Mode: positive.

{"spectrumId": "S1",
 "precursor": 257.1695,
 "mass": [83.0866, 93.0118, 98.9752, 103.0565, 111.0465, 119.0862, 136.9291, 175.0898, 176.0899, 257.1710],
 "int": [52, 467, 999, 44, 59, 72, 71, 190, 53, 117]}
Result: Tentative composition C13H25N2OS+. A better scan would help confirm this. Much of the strong signal is not assigned to this ion. The spectrum may be mixed. Retention time: 3.4 min.

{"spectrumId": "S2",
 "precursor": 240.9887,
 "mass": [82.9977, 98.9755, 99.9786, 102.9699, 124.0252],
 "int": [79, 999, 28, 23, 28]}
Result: Likely inorganic or metal-containing ion. Retention time: 3.4 min.

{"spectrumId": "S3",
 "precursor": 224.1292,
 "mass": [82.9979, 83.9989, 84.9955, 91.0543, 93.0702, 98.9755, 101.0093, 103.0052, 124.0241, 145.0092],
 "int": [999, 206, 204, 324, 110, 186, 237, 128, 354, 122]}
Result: Tentative composition C12H18NO3+. Much of the strong signal is not assigned to this ion. Retention time: 3.4 min.

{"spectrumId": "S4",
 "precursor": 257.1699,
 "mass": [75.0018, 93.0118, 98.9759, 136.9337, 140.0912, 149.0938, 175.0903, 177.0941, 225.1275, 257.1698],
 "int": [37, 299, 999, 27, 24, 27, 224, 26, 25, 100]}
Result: Tentative composition C13H25N2OS+. A better scan would help confirm this. The spectrum may be mixed. Retention time: 3.4 min.

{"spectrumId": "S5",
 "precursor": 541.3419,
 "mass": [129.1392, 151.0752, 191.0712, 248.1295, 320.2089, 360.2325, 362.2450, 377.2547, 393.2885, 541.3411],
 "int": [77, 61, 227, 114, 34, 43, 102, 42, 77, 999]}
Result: By mass alone: 129.1392 C7H17N2+. Tentative formulas, best first: C30H45N4O5+, score 0.31. Retention time: 3.4 min.

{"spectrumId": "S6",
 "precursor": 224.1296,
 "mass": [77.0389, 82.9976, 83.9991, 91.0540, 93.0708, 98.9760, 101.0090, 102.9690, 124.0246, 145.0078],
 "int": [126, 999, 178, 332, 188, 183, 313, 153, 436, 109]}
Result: Tentative composition C12H18NO3+. Much of the strong signal is not assigned to this ion. Retention time: 3.4 min.

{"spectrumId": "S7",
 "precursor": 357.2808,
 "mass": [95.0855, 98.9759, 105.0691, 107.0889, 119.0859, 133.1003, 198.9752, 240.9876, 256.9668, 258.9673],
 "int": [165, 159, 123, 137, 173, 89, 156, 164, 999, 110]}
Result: Tentative composition C24H37O2+. Much of the strong signal is not assigned to this ion. Retention time: 3.5 min.

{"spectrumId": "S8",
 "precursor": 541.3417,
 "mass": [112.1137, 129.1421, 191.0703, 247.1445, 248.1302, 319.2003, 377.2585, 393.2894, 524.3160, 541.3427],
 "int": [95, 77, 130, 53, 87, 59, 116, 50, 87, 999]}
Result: Losses from the precursor: NH3 to 524.3160. Retention time: 3.5 min.

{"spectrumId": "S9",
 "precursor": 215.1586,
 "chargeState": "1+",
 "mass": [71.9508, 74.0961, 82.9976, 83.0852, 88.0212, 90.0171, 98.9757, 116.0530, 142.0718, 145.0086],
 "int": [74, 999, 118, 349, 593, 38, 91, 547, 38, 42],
 "ion": ["", "C4H12N+ loss of C7H11NS", "", "C6H11+ loss of C5H12N2S", "C3H6NS+ loss of C8H17N", "", "", "C5H10NS+ loss of C6H13N", "", ""]}
Result: Likely 3-cyclohexyl-1,1-diethylthiourea, CCN(CC)C(=S)NC1CCCCC1 (C11H22N2S, [M+H]+). Likely class: Thioureas. Retention time: 3.5 min.
Ranked candidates for C11H22N2S [M+H]+: 3-cyclohexyl-1,1-diethylthiourea, CCN(CC)C(=S)NC1CCCCC1: 74% | not listed: 26%

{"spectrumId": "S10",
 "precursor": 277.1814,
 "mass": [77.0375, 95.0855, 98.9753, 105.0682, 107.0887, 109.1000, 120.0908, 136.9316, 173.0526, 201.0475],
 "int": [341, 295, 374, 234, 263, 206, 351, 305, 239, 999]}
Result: By mass alone: 95.0855 C7H11+. Retention time: 3.5 min.

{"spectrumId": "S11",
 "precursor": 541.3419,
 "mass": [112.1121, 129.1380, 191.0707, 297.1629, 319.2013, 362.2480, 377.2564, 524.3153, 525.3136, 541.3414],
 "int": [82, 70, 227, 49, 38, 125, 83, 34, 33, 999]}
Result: Losses from the precursor: NH3 to 524.3153. By mass alone: 129.1380 C7H17N2+, 112.1121 C7H14N+. Tentative formulas, best first: C27H49N4O5S+, score 0.10. Retention time: 3.5 min.

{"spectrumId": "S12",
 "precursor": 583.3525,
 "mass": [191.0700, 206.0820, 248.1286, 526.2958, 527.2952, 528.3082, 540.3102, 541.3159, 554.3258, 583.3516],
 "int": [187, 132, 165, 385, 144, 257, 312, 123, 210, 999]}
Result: Unknown. Retention time: 3.5 min.

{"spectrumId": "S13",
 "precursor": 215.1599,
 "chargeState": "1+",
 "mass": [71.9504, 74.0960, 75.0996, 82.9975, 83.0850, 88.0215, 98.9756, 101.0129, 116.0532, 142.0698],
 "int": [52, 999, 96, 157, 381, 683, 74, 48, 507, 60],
 "ion": ["", "C4H12N+ loss of C7H11NS", "", "", "C6H11+ loss of C5H12N2S", "C3H6NS+ loss of C8H17N", "", "", "C5H10NS+ loss of C6H13N", "C7H12NS+ loss of C4H11N"]}
Result: Likely 3-cyclohexyl-1,1-diethylthiourea, CCN(CC)C(=S)NC1CCCCC1 (C11H22N2S, [M+H]+). Likely class: Thioureas. Retention time: 3.5 min.
Ranked candidates for C11H22N2S [M+H]+: 3-cyclohexyl-1,1-diethylthiourea, CCN(CC)C(=S)NC1CCCCC1: 73% | not listed: 27%

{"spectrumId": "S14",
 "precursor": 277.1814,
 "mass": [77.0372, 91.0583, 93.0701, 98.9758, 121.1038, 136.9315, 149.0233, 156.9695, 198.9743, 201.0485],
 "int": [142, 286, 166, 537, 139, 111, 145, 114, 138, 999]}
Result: By mass alone: 93.0701 C7H9+. Retention time: 3.5 min.

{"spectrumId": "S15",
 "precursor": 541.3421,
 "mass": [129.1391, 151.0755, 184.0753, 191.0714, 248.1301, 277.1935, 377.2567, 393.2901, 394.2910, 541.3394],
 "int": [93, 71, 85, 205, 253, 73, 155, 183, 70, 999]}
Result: By mass alone: 129.1391 C7H17N2+. Retention time: 3.5 min.

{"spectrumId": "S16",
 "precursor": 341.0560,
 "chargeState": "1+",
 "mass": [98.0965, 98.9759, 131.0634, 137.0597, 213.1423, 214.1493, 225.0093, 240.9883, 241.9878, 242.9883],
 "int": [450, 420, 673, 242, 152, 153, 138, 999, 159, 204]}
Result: By mass alone: 98.0965 C6H12N+. Retention time: 3.6 min.

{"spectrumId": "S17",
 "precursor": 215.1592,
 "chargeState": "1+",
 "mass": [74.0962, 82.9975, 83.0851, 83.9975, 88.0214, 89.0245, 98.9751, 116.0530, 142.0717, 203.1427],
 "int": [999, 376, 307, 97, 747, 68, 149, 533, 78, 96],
 "ion": ["C4H12N+ loss of C7H11NS", "", "C6H11+ loss of C5H12N2S", "", "C3H6NS+ loss of C8H17N", "", "", "C5H10NS+ loss of C6H13N", "", ""]}
Result: Ion C11H23N2S+, likely [M+H]+ of C11H22N2S; structure open. Likely class: Thioureas. A better scan would help confirm this. Retention time: 3.6 min.
Ranked candidates for C11H22N2S [M+H]+: 3-cyclohexyl-1,1-diethylthiourea, CCN(CC)C(=S)NC1CCCCC1: 41% | not listed: 59%

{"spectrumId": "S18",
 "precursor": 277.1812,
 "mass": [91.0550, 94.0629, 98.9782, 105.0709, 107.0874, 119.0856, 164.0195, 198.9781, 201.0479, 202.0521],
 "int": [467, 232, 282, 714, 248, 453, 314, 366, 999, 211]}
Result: By mass alone: 119.0856 C9H11+, 105.0709 C8H9+, 91.0550 C7H7+. Often a marker: 91.0550 (benzyl or tropylium); isomers are possible. Retention time: 3.6 min.

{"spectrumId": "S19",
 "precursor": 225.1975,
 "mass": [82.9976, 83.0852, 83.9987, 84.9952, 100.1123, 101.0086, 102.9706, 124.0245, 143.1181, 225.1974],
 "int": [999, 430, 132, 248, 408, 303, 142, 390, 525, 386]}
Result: Tentative composition C13H25N2O+. The call may need more than this one scan. Much of the strong signal is not assigned to this ion. Retention time: 3.6 min.

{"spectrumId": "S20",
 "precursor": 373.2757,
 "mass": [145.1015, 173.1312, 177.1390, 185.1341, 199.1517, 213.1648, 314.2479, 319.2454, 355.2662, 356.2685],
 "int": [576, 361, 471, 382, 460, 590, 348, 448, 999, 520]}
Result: Composition C24H37O3+; not identified further. Much of the strong signal is not assigned to this ion. Retention time: 3.6 min.

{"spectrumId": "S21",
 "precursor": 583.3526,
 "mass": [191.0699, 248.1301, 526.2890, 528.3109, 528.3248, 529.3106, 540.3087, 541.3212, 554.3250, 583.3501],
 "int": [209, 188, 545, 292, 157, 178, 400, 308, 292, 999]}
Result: Unassigned. Retention time: 3.6 min.

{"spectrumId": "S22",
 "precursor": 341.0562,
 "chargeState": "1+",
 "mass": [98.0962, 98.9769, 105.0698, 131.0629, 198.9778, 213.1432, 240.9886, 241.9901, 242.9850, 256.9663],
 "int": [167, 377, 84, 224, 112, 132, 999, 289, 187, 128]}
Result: By mass alone: 105.0698 C8H9+, 98.0962 C6H12N+. Retention time: 3.6 min.

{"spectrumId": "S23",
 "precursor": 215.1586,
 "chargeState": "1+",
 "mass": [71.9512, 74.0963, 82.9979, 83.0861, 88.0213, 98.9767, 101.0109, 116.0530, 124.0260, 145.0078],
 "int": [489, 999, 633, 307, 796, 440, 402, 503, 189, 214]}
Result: Ion C11H23N2S+, likely [M+H]+ of C11H22N2S; structure open. Much of the strong signal is not assigned to this ion. Retention time: 3.6 min.

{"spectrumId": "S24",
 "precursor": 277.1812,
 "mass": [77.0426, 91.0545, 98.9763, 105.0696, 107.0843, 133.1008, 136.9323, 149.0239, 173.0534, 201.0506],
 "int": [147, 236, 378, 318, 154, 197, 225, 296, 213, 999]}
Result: Tentative composition C17H25O3+. Much of the strong signal is not assigned to this ion. Retention time: 3.6 min.

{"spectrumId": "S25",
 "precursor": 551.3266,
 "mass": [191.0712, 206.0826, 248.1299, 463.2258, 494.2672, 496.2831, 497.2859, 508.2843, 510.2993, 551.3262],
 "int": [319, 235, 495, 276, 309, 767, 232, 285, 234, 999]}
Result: Tentative formulas, best first: C31H43N4O5+, score 0.20. Retention time: 3.6 min.

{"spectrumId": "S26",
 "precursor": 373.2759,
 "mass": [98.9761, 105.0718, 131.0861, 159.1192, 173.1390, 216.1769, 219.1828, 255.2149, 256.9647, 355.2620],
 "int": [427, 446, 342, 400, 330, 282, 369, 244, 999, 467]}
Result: Tentative composition C24H37O3+. Much of the strong signal is not assigned to this ion. Retention time: 3.6 min.

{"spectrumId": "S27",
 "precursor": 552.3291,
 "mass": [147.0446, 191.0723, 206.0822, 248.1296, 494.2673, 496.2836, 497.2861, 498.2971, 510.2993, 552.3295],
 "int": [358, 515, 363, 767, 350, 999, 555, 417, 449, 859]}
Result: Losses from the precursor: 3 H2O to 498.2971. Retention time: 3.6 min.

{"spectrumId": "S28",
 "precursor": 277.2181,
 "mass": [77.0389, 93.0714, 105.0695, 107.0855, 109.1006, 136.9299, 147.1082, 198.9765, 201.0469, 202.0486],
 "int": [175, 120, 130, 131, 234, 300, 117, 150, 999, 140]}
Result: Tentative composition C18H29O2+. Much of the strong signal is not assigned to this ion. The spectrum may be mixed. Retention time: 3.6 min.

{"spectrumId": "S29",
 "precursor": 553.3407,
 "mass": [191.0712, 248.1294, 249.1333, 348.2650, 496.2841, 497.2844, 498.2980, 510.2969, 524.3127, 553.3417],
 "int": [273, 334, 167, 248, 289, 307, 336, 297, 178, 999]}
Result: Unassigned. Retention time: 3.6 min.

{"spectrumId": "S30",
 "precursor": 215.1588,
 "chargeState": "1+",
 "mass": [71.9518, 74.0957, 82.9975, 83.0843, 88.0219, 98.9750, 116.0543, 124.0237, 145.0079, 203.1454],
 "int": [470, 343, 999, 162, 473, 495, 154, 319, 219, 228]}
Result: Composition C11H23N2S+; not identified further. A better scan would help confirm this. Much of the strong signal is not assigned to this ion. Retention time: 3.6 min.

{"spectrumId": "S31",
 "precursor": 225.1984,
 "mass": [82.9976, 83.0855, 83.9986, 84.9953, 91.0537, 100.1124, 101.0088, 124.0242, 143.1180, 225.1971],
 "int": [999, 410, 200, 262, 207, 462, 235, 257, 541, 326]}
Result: Tentative composition C13H25N2O+. The call may need more than this one scan. Much of the strong signal is not assigned to this ion. Retention time: 3.6 min.

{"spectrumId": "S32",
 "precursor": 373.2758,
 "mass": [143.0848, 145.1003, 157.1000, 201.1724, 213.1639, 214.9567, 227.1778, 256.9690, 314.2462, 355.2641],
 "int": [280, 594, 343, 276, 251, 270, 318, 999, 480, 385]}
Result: Tentative composition C24H37O3+. A better scan would help confirm this. Much of the strong signal is not assigned to this ion. Retention time: 3.6 min.

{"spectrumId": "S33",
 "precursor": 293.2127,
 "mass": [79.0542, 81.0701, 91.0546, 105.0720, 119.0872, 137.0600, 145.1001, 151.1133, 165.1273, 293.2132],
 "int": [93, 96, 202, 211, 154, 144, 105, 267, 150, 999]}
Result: Composition C18H29O3+; not identified further. Retention time: 3.6 min.

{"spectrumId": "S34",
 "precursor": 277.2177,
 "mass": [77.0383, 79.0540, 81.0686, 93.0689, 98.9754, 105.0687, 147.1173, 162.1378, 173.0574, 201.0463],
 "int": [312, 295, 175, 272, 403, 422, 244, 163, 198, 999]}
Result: Tentative composition C18H29O2+. Much of the strong signal is not assigned to this ion. Retention time: 3.6 min.

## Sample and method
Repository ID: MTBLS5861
